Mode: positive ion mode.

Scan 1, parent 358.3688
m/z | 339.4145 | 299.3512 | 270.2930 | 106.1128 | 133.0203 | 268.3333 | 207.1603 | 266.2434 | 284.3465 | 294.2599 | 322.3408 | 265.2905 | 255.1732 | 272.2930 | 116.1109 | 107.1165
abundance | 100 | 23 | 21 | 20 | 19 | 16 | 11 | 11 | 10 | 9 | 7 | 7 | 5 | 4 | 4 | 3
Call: Composition C22H48NO2+; not identified further. Elutes at 25.3 min.

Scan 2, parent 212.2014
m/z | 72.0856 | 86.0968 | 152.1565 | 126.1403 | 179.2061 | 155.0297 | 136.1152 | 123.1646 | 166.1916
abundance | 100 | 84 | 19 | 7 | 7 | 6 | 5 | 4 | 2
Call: Best ion formula, uncertain: C13H26NO+. This scan alone may not settle the call. Elutes at 25.4 min.
Assigned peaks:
m/z 86.0968 C5H12N+ loss of C8H14O

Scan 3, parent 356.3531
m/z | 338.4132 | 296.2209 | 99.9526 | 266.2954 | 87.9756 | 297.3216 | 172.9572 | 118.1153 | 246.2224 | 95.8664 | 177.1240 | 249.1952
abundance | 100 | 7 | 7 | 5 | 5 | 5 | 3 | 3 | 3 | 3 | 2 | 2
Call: Best ion formula, uncertain: C22H46NO2+. Much of the strong signal is not assigned to this ion. Elutes at 25.4 min.

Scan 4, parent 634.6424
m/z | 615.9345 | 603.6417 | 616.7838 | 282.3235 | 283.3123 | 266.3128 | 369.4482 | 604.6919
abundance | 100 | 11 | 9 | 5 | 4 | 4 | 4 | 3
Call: Best ion formula, uncertain: C42H82NO2+. The selected precursor is its M+2 isotope peak. Elutes at 25.5 min.

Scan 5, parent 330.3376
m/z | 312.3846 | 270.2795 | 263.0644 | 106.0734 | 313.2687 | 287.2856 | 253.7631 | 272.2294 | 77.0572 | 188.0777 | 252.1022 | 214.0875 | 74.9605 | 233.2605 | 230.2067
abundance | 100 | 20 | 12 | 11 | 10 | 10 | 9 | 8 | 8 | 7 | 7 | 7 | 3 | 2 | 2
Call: Composition C20H44NO2+; not identified further. Much of the strong signal is not assigned to this ion. Elutes at 25.5 min.

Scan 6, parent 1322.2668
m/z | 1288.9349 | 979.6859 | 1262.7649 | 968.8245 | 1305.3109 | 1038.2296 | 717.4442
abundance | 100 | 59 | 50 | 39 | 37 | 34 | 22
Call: Composition C84H166N2NaO6+; not identified further. This ion alone may not settle the call. Much of the strong signal is not assigned to this ion. Elutes at 25.5 min.

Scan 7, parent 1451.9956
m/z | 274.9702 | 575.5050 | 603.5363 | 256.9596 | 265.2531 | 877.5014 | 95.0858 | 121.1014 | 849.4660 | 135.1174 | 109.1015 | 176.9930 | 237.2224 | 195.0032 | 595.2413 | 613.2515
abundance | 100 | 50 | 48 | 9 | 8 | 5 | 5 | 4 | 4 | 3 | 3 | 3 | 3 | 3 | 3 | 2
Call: Likely formula C79H146O17P2 ([M+Na]+, ion C79H146NaO17P2+). Class: Glycerophospholipids. Elutes at 25.5 min.
Assigned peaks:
m/z 95.0858 C7H11+
m/z 121.1014 C9H13+
m/z 256.9596 C3H8NaO8P2+
m/z 265.2531 C18H33O+
m/z 274.9702 C3H10NaO9P2+

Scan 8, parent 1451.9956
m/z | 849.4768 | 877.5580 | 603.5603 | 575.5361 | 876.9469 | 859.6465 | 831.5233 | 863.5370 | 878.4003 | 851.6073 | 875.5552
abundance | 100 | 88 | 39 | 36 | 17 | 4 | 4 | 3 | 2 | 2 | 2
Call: Best ion formula, uncertain: C79H146NaO17P2+. This scan alone may not settle the call. Much of the strong signal is not assigned to this ion. Elutes at 25.5 min.

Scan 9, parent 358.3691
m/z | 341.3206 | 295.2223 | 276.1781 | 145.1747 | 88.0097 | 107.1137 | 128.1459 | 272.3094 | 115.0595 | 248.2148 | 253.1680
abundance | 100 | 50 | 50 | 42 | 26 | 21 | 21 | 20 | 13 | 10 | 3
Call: Best ion formula, uncertain: C22H48NO2+. Elutes at 25.6 min.

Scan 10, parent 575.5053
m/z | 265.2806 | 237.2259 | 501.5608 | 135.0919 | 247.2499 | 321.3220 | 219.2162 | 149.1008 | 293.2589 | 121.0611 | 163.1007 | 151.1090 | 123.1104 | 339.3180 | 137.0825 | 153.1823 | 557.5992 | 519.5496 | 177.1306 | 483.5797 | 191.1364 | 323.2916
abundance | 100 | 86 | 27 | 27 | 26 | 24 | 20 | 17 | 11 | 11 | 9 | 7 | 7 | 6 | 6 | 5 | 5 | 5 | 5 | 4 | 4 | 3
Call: Best ion formula, uncertain: C37H67O4+. This scan alone may not settle the call. Much of the strong signal is not assigned to this ion. Elutes at 25.6 min.

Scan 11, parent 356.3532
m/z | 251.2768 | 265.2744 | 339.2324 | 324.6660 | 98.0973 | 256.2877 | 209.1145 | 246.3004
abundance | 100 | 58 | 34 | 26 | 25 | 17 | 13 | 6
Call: Composition C22H46NO2+; not identified further. Much of the strong signal is not assigned to this ion. Elutes at 25.6 min.

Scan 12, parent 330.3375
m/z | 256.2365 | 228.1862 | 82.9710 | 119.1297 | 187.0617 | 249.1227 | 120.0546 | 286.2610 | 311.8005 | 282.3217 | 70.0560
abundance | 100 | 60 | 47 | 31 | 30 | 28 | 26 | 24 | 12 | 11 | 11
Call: Best ion formula, uncertain: C20H44NO2+. Much of the strong signal is not assigned to this ion. Elutes at 25.6 min.

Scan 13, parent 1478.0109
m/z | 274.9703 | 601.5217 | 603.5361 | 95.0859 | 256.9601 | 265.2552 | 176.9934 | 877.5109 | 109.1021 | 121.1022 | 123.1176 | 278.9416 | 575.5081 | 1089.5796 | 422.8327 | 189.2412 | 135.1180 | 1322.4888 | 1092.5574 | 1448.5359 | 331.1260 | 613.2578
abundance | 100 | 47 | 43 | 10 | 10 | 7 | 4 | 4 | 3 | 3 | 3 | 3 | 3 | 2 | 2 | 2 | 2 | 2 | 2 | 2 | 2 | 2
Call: A weak lead: CL 72:5, C81H148O17P2, [M+Na]+. Elutes at 25.6 min.
Assigned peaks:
m/z 95.0859 C7H11+
m/z 176.9934 C3H7NaO5P+
m/z 256.9601 C3H8NaO8P2+
m/z 274.9703 C3H10NaO9P2+

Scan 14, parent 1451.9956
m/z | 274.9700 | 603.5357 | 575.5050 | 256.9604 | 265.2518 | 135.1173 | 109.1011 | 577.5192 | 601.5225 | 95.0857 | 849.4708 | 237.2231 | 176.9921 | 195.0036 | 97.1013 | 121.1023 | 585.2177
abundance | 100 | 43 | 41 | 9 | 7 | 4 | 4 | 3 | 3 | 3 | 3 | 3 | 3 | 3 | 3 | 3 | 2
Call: Likely formula C79H146O17P2 ([M+Na]+, ion C79H146NaO17P2+). Class: Glycerophospholipids. Elutes at 25.7 min.
Assigned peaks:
m/z 135.1173 C10H15+
m/z 256.9604 C3H8NaO8P2+
m/z 265.2518 C16H34NaO+
m/z 274.9700 C3H10NaO9P2+

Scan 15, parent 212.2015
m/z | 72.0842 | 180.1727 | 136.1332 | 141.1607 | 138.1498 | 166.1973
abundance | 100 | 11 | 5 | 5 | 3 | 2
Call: Best ion formula, uncertain: C13H26NO+. Much of the strong signal is not assigned to this ion. Elutes at 25.7 min.

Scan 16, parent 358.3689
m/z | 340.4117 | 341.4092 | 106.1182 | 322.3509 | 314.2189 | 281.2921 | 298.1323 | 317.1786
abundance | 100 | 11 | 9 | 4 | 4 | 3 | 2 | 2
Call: Best ion formula, uncertain: C22H48NO2+. Elutes at 25.7 min.

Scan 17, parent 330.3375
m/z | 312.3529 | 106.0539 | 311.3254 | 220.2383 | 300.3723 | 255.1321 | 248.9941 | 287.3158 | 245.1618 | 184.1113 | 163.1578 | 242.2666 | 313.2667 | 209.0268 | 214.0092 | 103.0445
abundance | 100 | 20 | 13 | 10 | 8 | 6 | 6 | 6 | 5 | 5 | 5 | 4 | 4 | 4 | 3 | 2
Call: Best ion formula, uncertain: C20H44NO2+. Much of the strong signal is not assigned to this ion. Elutes at 25.8 min.

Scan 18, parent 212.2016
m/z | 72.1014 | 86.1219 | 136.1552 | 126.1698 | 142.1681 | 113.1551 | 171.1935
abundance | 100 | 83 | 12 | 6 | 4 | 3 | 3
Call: Best ion formula, uncertain: C13H26NO+. Much of the strong signal is not assigned to this ion. Elutes at 25.8 min.

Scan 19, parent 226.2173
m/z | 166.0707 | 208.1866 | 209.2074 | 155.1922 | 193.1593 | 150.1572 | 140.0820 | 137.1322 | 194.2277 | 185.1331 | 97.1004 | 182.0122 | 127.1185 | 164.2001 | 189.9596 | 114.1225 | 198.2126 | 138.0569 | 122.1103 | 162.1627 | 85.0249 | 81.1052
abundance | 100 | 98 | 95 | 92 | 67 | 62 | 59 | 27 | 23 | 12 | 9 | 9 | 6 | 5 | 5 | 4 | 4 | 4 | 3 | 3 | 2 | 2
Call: Best ion formula, uncertain: C14H28NO+. This scan alone may not settle the call. Much of the strong signal is not assigned to this ion. Elutes at 25.8 min.

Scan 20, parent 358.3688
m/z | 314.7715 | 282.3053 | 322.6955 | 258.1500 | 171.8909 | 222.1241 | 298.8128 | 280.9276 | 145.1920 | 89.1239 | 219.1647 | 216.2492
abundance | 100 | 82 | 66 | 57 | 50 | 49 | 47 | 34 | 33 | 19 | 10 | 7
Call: Best ion formula, uncertain: C22H48NO2+. Elutes at 25.9 min.

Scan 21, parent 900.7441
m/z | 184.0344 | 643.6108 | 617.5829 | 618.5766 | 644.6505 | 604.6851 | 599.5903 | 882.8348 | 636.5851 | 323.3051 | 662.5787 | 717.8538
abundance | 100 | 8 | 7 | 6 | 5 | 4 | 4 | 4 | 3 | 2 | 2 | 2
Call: Best ion formula, uncertain: C52H103NO8P+. This scan alone may not settle the call. Elutes at 25.9 min.

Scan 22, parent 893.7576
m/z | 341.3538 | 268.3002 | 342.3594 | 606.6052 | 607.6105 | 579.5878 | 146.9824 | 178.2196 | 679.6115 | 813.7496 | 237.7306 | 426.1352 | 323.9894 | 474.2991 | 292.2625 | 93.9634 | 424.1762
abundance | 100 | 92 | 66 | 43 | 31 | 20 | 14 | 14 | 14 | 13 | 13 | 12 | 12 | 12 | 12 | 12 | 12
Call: Best ion formula, uncertain: C53H101N2O8+. This ion alone may not settle the call. Elutes at 25.9 min.
Assigned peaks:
m/z 268.3002 C18H38N+
m/z 341.3538 C21H45N2O+
m/z 474.2991 C28H42O6+•
m/z 579.5878 C42H75+
m/z 813.7496 C52H97N2O4+ loss of CH4O4

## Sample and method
Sample origin: Homo sapiens
Mass spectrometer: LTQ Orbitrap Velos
This injection: material: cells; time: 48 h; strain: HEK293T
Data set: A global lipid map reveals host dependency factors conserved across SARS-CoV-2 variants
